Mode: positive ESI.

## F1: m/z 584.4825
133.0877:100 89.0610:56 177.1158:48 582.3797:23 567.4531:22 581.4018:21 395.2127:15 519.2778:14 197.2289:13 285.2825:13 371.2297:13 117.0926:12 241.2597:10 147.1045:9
Precursor loses NH3 to 567.4531. Low-mass fragments fit 89.0610 C4H9O2+. RT 8.1 min.

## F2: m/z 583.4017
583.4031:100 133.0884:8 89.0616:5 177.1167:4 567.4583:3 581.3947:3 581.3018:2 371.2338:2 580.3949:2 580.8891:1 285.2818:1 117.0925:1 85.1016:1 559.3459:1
Low-mass fragments fit 89.0616 C4H9O2+, 85.1016 C6H13+. RT 8.1 min.

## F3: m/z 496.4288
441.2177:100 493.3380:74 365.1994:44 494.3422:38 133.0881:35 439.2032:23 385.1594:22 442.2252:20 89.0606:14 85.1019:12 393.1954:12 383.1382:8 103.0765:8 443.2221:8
Low-mass fragments fit 89.0606 C4H9O2+, 85.1019 C6H13+. RT 8.1 min.

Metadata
Sample origin: Homo sapiens
Mass spectrometer: impact
Study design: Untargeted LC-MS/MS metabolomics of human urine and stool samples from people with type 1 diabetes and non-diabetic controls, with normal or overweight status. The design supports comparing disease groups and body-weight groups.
Sample metadata: method: C18 RP-UHPLC, positive mode, Bruker Maxis Impact
Dataset: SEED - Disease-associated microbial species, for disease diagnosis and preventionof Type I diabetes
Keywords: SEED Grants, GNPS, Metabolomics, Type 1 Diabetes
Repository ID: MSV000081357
